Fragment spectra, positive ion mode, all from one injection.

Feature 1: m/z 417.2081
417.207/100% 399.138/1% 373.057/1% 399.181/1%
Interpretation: Composition C18H34NaO9+; not identified further. This scan alone may not settle the call. Retention 5.6 min.

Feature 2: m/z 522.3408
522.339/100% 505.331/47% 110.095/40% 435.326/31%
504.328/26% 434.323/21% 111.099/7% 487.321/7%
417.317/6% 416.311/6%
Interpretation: Tentative composition C29H48NO7+. Another ion of the same compound would help confirm this. Retention 6.0 min.

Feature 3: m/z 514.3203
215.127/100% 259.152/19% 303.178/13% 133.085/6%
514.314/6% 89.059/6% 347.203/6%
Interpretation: Likely formula C23H44O11 ([M+NH4]+, ion C23H48NO11+). Confidence 0.88. Retention 5.8 min.
Chance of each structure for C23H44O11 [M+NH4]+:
O=C(O)CCCCCCCC(=O)OCCOCCOCCOCCOCCOCCOCCO (in silico) (0.15)
O=C(CCCCCCCC(=O)OCCOCCOCCOCCO)OCCOCCOCCO (in silico) (0.07)
other (0.78)
Annotated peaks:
89.059 = C4H9O2+
133.085 = C6H13O3+
215.127 = C11H19O4+
259.152 = C13H23O5+
514.314 = precursor

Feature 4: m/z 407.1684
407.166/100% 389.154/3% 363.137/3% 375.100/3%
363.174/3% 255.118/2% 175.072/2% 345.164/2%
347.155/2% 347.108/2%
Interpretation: Composition C21H27O8+; not identified further. This scan alone may not settle the call. Retention 5.6 min.

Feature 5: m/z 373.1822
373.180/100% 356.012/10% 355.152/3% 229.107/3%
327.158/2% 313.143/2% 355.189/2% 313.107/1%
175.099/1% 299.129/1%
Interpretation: Reads as metal adduct ion. Confidence 0.61. Retention 5.5 min.

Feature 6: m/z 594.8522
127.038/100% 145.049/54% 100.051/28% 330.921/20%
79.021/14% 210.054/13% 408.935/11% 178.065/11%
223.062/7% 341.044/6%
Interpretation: Fragments with one fitting formula: 145.049 C6H9O4+, 127.038 C6H7O3+. Retention 5.4 min.

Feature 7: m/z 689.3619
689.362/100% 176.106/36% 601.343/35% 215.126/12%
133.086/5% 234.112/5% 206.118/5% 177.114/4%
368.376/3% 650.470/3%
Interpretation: No confident match or formula. Retention 5.5 min.

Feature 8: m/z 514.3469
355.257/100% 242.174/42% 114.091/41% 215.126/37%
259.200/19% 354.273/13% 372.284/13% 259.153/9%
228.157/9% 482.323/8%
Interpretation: Likely formula C26H47N3O7 ([M+H]+, ion C26H48N3O7+). Class: Fatty Acyls. Confidence 0.85. Retention 5.8 min.
Chance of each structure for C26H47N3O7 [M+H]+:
COC(=O)CCCCCNC(=O)CCCCCNC(=O)CCCCCNC(=O)CCCCC(=O)OC (0.53)
other (0.47)
Annotated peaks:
114.091 = C6H12NO+
215.126 = C11H19O4+
228.157 = C12H22NO3+
242.174 = C13H24NO3+
259.153 = C13H23O5+
259.200 = C13H27N2O3+
354.273 = C19H36N3O3+ (loss of C7H12O4)
355.257 = C19H35N2O4+ (loss of C7H13NO3)
372.284 = C19H38N3O4+ (loss of C7H10O3)

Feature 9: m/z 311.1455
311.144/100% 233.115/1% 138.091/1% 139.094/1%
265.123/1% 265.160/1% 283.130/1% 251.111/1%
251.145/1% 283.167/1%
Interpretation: Tentative composition C14H24NaO6+. This scan alone may not settle the call. Retention 6.1 min.

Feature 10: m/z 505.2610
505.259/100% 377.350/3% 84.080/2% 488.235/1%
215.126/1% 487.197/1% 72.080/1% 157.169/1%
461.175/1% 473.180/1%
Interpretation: Fragments with one fitting formula: 157.169 C9H21N2+, 84.080 C5H10N+, 72.080 C4H10N+. Retention 5.9 min.

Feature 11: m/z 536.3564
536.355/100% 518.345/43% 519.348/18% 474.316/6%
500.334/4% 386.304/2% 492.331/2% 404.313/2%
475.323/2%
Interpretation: Tentative composition C30H50NO7+. Confidence 0.83. Retention 5.6 min.
Annotated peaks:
386.304 = C25H40NO2+ (loss of C5H10O5)
404.313 = C25H42NO3+ (loss of C5H8O4)
500.334 = C30H46NO5+ (loss of 2 H2O)
518.345 = C30H48NO6+ (loss of H2O)
536.355 = precursor

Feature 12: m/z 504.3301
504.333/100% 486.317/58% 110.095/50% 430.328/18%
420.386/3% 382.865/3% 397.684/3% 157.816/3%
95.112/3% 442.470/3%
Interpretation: Tentative formulas, best first: C29H46NO6+, score 0.94. The first would be C29H45NO6 as [M+H]+. Under C29H46NO6+: main product ions: 486.317 C29H44NO5+, 430.328 C27H44NO3+, 110.095 C7H12N+. Mass differences fit H2O to 486.317, C2H2O3 to 430.328. Retention 6.2 min.

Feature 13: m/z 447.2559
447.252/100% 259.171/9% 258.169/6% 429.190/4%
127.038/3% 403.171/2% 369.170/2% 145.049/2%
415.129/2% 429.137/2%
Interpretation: Fragments with one fitting formula: 145.049 C6H9O4+, 127.038 C6H7O3+. Retention 6.1 min.

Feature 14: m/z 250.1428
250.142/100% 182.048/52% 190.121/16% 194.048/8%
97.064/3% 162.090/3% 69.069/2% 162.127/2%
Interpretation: Composition C14H20NO3+; not identified further. Retention 6.3 min.

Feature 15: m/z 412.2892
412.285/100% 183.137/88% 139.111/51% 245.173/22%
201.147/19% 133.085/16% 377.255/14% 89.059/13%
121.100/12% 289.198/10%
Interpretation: Tentative formulas, best first: C19H42NO8+, score 0.47. Fragments with one fitting formula: 139.111 C9H15O+, 133.085 C6H13O3+, 121.100 C9H13+, 89.059 C4H9O2+. Retention 6.0 min.

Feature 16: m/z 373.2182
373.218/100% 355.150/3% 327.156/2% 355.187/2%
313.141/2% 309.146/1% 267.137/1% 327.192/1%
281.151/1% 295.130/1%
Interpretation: Probably not a sample metabolite as such: calcium adduct ion, CaC17H37N2O2S+. Confidence 0.64. Retention 5.9 min.

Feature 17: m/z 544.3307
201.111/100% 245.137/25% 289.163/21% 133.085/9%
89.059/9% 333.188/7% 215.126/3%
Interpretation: [M+NH4]+ of C24H46O12; best candidate, uncertain: O=C(CCCCCCC(=O)OCCOCCOCCOCCO)OCCOCCOCCOCCO. Confidence 0.61. Retention 5.4 min.
Chance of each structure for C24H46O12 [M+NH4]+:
O=C(CCCCCCC(=O)OCCOCCOCCOCCO)OCCOCCOCCOCCO (0.61)
other (0.39)
Annotated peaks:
89.059 = C4H9O2+
133.085 = C6H13O3+
201.111 = C10H17O4+
245.137 = C12H21O5+
289.163 = C14H25O6+

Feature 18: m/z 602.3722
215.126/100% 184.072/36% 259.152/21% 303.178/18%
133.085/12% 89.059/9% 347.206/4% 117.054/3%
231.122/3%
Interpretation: Fragments with one fitting formula: 133.085 C6H13O3+, 89.059 C4H9O2+. Retention 6.0 min.

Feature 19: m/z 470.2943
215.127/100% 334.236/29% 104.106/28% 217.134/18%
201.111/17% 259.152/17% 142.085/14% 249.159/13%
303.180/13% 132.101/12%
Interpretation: Composition C21H44NO10+; not identified further. This scan alone may not settle the call. Confidence 0.96. Retention 5.8 min.
Annotated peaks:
201.111 = C10H17O4+
215.127 = C11H19O4+
334.236 = C20H32NO3+ (loss of CH12O7)

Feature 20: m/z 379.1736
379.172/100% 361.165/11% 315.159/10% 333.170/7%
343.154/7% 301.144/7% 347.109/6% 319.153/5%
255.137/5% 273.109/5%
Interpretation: Composition C20H27O7+; not identified further. This scan alone may not settle the call. Retention 5.6 min.

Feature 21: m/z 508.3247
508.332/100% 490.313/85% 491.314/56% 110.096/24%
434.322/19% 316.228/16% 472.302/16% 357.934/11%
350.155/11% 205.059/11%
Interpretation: Mass differences fit H2O to 490.313, 2 H2O to 472.302, C2H2O3 to 434.322. Fragments with one fitting formula: 110.096 C7H12N+. Retention 5.4 min.

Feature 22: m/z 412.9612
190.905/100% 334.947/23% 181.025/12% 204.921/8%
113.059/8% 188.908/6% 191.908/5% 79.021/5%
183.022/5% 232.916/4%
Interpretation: Reads as inorganic or metal-containing ion. Confidence 0.80. Retention 5.7 min.

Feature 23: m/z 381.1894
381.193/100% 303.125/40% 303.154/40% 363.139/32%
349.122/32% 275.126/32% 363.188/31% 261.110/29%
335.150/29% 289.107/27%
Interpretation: Composition C20H29O7+; not identified further. This scan alone may not settle the call. Retention 5.8 min.

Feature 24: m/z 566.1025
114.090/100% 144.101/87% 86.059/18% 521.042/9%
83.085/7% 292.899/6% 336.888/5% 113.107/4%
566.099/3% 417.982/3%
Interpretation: Fragments with one fitting formula: 144.101 C7H14NO2+, 114.090 C6H12NO+, 86.059 C4H8NO+, 83.085 C6H11+. Retention 5.5 min.

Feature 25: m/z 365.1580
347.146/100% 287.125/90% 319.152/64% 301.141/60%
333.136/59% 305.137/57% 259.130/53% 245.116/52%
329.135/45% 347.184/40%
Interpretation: Mass differences fit H2O to 347.146, 2 H2O to 329.135, CH2O2 to 319.152, CH2O2 + H2O to 301.141. Retention 5.7 min.

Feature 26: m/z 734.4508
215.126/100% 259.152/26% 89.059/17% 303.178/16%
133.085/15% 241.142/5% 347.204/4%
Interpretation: Likely formula C33H64O16 ([M+NH4]+, ion C33H68NO16+). Confidence 0.87. Retention 6.2 min.
Annotated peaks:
89.059 = C4H9O2+
133.085 = C6H13O3+
215.126 = C11H19O4+
241.142 = C13H21O4+
259.152 = C13H23O5+
303.178 = C15H27O6+
347.204 = C17H31O7+

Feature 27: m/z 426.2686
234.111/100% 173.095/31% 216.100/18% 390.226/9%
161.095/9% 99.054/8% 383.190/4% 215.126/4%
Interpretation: Tentative composition C19H40NO9+. This scan alone may not settle the call. Confidence 0.87. Retention 5.6 min.
Annotated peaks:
161.095 = C11H13O+
173.095 = C12H13O+
216.100 = C13H14NO2+
234.111 = C13H16NO3+ (loss of C6H24O6)

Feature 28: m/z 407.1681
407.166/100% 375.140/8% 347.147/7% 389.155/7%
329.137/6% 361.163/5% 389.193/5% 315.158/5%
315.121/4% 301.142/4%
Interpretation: Tentative composition C21H27O8+. This scan alone may not settle the call. Confidence 0.84. Retention 6.2 min.
Annotated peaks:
301.142 = C18H21O4+ (loss of C3H6O4)
315.121 = C18H19O5+ (loss of C3H8O3)
329.137 = C19H21O5+ (loss of C2H6O3)
347.147 = C19H23O6+ (loss of C2H4O2)
375.140 = C20H23O7+ (loss of CH4O)
407.166 = precursor

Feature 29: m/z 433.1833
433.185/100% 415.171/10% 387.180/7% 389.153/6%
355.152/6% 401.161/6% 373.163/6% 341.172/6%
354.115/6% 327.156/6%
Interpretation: Tentative composition C23H29O8+. Confidence 0.78. Retention 6.2 min.
Annotated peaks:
327.156 = C20H23O4+ (loss of C3H6O4)
341.172 = C21H25O4+ (loss of C2H4O4)
355.152 = C21H23O5+ (loss of C2H6O3)
415.171 = C23H27O7+ (loss of H2O)
433.185 = precursor

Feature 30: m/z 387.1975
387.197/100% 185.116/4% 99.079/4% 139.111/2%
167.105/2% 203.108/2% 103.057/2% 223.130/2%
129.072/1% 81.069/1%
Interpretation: Likely formula C17H32O8 ([M+Na]+, ion C17H32NaO8+). Another ion of the same compound would help confirm this. Confidence 0.88. Retention 5.5 min.
Annotated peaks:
81.069 = C6H9+
99.079 = C6H11O+
139.111 = C9H15O+
167.105 = C10H15O2+
185.116 = C10H17O3+
387.197 = precursor

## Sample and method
Source given for the study: environmental samples
Acquired on: LTQ Orbitrap Elite
Study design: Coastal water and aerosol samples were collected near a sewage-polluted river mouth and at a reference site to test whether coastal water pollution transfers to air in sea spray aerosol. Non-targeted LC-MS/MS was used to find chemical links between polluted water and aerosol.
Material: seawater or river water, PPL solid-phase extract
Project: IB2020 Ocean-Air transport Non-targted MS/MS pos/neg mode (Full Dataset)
